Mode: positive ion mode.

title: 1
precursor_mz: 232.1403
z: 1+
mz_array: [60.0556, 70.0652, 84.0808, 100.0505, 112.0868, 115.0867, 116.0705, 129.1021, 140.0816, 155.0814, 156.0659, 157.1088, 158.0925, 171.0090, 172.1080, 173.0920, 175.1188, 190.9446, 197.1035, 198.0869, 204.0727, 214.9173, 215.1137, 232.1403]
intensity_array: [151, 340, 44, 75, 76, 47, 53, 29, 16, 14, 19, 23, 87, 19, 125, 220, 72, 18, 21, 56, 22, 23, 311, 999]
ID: [M+H]+ of C8H17N5O3; a weak lead is Gly-Arg, N=C(N)NCCCC(NC(=O)CN)C(=O)O or something close to it. Likely class: Carboxylic acids and derivatives. Observed at 0.5 min. Energy setting: 30.
Annotated peaks: 232.1403 C8H18N5O3+ (precursor); 215.1137 C8H15N4O3+ (NH3 lost); 197.1035 C8H13N4O2+ (H2O + NH3 lost); 175.1188 C6H15N4O2+ (C2H3NO lost); 173.0920 C7H13N2O3+ (CH5N3 lost); 172.1080 C7H14N3O2+ (CH4N2O lost); 158.0925 C6H12N3O2+ (C2H6N2O lost); 157.1088 C6H13N4O+ (C2H5NO2 lost); 155.0814 C7H11N2O2+ (CH7N3O lost); 140.0816 C6H10N3O+ (C2H8N2O2 lost); 129.1021 C6H13N2O+; 116.0705 C5H10NO2+; 115.0867 C5H11N2O+; 112.0868 C5H10N3+; 100.0505 C3H6N3O+; 84.0808 C5H10N+; 70.0652 C4H8N+
Chance of each structure for C8H17N5O3 [M+H]+: Gly-Arg, N=C(N)NCCCC(NC(=O)CN)C(=O)O (0.63); Arginylglycine, N=C(N)NCCCC(N)C(=O)NCC(=O)O (0.03); other (0.34)

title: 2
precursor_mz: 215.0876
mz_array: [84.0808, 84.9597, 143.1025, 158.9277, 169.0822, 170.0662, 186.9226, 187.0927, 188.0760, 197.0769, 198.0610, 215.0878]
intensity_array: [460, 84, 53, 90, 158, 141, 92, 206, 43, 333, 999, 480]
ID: Precursor loses NH3 to 198.0610, H2O to 197.0769, CO to 187.0927, CH2O2 to 169.0822. Observed at 0.6 min. Energy setting: 30.

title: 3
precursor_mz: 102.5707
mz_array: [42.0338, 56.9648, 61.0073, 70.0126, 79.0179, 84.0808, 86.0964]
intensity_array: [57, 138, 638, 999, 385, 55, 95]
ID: Unknown. The spectrum may be mixed. Observed at 0.5 min. Energy setting: 30.

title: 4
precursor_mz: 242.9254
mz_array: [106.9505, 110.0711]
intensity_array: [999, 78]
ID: Likely salt cluster ion: C3H3O6Na3K+. Observed at 0.6 min. Energy setting: 30.

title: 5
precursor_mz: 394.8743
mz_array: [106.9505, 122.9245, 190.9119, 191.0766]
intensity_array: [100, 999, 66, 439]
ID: Likely inorganic or metal-containing ion. Observed at 0.6 min. Energy setting: 30.

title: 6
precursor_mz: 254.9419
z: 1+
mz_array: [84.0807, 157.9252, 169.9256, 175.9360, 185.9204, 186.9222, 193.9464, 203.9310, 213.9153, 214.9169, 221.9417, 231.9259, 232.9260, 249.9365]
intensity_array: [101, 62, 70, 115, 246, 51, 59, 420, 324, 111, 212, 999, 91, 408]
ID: Likely inorganic or metal-containing ion. Observed at 0.5 min. Energy setting: 30.

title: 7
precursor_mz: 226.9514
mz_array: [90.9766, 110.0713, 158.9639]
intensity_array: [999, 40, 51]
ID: Likely inorganic or metal-containing ion. Observed at 0.6 min. Energy setting: 30.

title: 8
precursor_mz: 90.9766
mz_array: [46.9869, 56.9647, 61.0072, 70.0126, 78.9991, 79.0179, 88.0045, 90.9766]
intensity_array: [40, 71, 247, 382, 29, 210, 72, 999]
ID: Precursor loses CO2 to 46.9869. Observed at 0.6 min. Energy setting: 30.

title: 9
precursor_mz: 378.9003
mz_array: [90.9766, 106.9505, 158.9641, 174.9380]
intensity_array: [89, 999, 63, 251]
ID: Likely inorganic or metal-containing ion. Observed at 0.6 min. Energy setting: 30.

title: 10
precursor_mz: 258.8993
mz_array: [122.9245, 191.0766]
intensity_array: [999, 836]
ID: Likely salt cluster ion: C3H3O6Na2K2+. Observed at 0.6 min. Energy setting: 30.

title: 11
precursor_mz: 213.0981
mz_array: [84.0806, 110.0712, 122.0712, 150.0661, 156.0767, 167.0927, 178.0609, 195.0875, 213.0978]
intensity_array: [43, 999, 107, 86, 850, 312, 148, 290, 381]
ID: Likely Gly-his, NCC(=O)NC(Cc1cnc[nH]1)C(=O)O or a close isomer (C8H12N4O3, [M+H]+). Observed at 0.6 min. Energy setting: 30.
Annotated peaks: 213.0978 C8H13N4O3+ (precursor); 195.0875 C8H11N4O2+ (H2O lost); 178.0609 C8H8N3O2+ (H2O + NH3 lost); 167.0927 C7H11N4O+ (CH2O2 lost); 156.0767 C6H10N3O2+ (C2H3NO lost); 150.0661 C7H8N3O+ (CH5NO2 lost); 122.0712 C6H8N3+ (C2H5NO3 lost); 110.0712 C5H8N3+; 84.0806 C5H10N+
Chance of each structure for C8H12N4O3 [M+H]+: Gly-his, NCC(=O)NC(Cc1cnc[nH]1)C(=O)O (0.74); other (0.26)

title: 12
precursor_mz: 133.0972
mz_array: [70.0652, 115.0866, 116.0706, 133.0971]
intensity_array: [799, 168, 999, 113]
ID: [M+H]+ of C5H12N2O2, probably Ornithine, NCCCC(N)C(=O)O. Likely class: Carboxylic acids and derivatives. Observed at 0.5 min. Energy setting: 30.
Annotated peaks: 133.0971 C5H13N2O2+ (precursor); 116.0706 C5H10NO2+ (NH3 lost); 115.0866 C5H11N2O+ (H2O lost); 70.0652 C4H8N+ (CH5NO2 lost)
Chance of each structure for C5H12N2O2 [M+H]+: Ornithine, NCCCC(N)C(=O)O (0.82); other (0.18)

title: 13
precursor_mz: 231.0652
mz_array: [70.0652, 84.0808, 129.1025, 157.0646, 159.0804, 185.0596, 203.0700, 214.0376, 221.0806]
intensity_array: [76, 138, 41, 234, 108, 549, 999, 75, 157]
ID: Precursor loses CO to 203.0700, CH2O2 to 185.0596, C2H2O3 to 157.0646. Fragments with one fitting formula: 84.0808 C5H10N+, 70.0652 C4H8N+. Observed at 0.6 min. Energy setting: 30.

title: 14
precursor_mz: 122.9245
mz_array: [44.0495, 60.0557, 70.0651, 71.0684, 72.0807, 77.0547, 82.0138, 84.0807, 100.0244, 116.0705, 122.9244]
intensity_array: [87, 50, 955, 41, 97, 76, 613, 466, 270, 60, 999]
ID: No confident match or formula. Observed at 0.6 min. Energy setting: 30.

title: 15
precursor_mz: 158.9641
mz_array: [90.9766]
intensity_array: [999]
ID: Likely inorganic or metal-containing ion. Observed at 0.6 min. Energy setting: 30.

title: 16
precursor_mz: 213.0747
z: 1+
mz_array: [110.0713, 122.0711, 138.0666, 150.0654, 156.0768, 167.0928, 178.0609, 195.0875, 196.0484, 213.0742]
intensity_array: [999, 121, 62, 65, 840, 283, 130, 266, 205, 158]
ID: Tentatively Arginine, NC(N)=NCCCC(N)C(=O)O (C6H14N4O2, [M+K]+). Likely class: Carboxylic acids and derivatives. This ion alone may not settle the call. Observed at 0.6 min. Energy setting: 30.
Annotated peaks: 213.0742 C6H14KN4O2+ (precursor); 196.0484 C6H11KN3O2+ (NH3 lost); 156.0768 C6H10N3O2+ (H4KN lost); 138.0666 C6H8N3O+ (H6KNO lost); 122.0711 C6H8N3+ (H6KNO2 lost); 110.0713 C5H8N3+

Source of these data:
Source: Lacticaseibacillus casei
MS platform: Thermo Orbitrap Exploris 120
Dose: 1.5 mM
Genotype: wild type
Treatment: hydrogen peroxide oxidative stress
Method: positive ion mode, reversed phase
Material: bacterial cells
Medium: MRS
Time: 2 hours
Project: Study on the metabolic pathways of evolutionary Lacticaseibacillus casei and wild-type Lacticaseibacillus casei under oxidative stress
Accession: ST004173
